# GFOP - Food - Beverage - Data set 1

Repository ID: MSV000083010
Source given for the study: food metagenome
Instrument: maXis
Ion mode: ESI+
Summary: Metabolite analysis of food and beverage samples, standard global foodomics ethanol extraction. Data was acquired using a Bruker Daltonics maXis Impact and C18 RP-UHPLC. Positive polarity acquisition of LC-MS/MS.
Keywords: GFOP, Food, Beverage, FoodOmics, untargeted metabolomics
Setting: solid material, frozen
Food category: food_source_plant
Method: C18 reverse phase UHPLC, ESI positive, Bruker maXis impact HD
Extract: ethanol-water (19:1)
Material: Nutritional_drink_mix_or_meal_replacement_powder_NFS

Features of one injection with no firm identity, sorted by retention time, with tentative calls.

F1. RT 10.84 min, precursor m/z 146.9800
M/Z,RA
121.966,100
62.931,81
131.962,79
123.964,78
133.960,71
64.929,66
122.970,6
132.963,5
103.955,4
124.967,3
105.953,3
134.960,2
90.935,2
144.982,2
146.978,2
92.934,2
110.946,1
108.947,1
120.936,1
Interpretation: Reads as inorganic or metal-containing ion.

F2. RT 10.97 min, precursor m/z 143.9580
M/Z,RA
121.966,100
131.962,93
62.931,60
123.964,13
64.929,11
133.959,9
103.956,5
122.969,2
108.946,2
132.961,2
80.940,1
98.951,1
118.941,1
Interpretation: Reads as inorganic or metal-containing ion.

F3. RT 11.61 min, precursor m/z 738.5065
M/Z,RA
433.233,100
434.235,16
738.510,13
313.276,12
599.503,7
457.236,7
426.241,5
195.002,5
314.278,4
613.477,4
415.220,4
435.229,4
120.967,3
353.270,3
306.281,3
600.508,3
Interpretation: Main product ions: 599.503 C37H68NaO4+, 457.236 C23H38O7P+, 426.241 C22H37NO5P+, 195.002 C3H9NaO6P+. C39H74NNaO8P+; most likely C39H74NO8P as [M+Na]+. No structure assigned. Likely class: Glycerophospholipids.
Possible structures for C39H74NO8P [M+Na]+ (probability): LNAPE 16:0/N-18:2, CCCCCC=CCC=CCCCCCCCC(=O)NCCOP(=O)(O)OCC(O)COC(=O)CCCCCCCCCCCCCCC, p=0.30; CCCCCC=CCC=CCCCCCCCC(=O)NCCOP(=O)(O)OCC(COCCCCCCCCCCCCCC)OC(C)=O, p=0.04; not listed, p=0.66

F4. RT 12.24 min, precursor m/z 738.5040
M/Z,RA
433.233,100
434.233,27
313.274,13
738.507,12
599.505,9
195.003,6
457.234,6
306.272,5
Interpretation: Assigned ions: 313.274 C19H37O3+, 195.003 C3H9NaO6P+. C39H74NNaO8P+; most likely C39H74NO8P as [M+Na]+. No structure assigned. Likely class: Glycerophospholipids.
Possible structures for C39H74NO8P [M+Na]+ (probability): LNAPE 16:0/N-18:2, CCCCCC=CCC=CCCCCCCCC(=O)NCCOP(=O)(O)OCC(O)COC(=O)CCCCCCCCCCCCCCC, p=0.30; CCCCCC=CCC=CCCCCCCCC(=O)NCCOP(=O)(O)OCC(COCCCCCCCCCCCCCC)OC(C)=O, p=0.04; not listed, p=0.66

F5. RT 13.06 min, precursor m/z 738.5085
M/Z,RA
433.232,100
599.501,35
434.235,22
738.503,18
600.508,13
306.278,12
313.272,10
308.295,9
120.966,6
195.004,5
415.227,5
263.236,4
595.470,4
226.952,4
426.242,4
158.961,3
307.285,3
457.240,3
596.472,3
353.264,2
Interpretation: Fragments: 599.501 C37H68NaO4+, 433.232 C19H39NaO7P+, 308.295 C20H38NO+. C39H74NNaO8P+; most likely C39H74NO8P as [M+Na]+. No structure assigned. Likely class: Glycerophospholipids.
Possible structures for C39H74NO8P [M+Na]+ (probability): LNAPE 16:0/N-18:2, CCCCCC=CCC=CCCCCCCCC(=O)NCCOP(=O)(O)OCC(O)COC(=O)CCCCCCCCCCCCCCC, p=0.30; CCCCCC=CCC=CCCCCCCCC(=O)NCCOP(=O)(O)OCC(COCCCCCCCCCCCCCC)OC(C)=O, p=0.04; not listed, p=0.66

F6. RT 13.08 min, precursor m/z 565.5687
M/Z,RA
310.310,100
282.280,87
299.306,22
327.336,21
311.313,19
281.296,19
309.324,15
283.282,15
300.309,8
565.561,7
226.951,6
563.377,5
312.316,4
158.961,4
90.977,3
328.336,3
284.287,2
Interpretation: Fragment formulas: 327.336 C20H43N2O+, 310.310 C20H40NO+, 299.306 C18H39N2O+, 282.280 C18H36NO+. [M+H]+ of C36H72N2O2; probably N-[2-(hexadecanoylamino)ethyl]octadecanamide, CCCCCCCCCCCCCCCCCC(=O)NCCNC(=O)CCCCCCCCCCCCCCC or a near isomer. Likely class: Fatty Acyls.
Possible structures for C36H72N2O2 [M+H]+ (probability): N-[2-(hexadecanoylamino)ethyl]octadecanamide, CCCCCCCCCCCCCCCCCC(=O)NCCNC(=O)CCCCCCCCCCCCCCC, p=0.73; not listed, p=0.27

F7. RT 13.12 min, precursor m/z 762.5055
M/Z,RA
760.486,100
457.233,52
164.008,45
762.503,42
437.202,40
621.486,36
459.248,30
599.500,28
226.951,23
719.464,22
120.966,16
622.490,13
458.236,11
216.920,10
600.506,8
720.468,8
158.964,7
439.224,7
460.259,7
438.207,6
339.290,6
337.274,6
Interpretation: Ion formula C41H74NNaO8P+; adduct and structure open. Likely class: Glycerophospholipids.

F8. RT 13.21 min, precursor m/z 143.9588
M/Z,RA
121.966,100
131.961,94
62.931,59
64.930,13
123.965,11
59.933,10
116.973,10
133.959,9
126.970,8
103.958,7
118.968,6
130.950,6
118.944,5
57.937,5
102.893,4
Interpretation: Reads as inorganic or metal-containing ion.
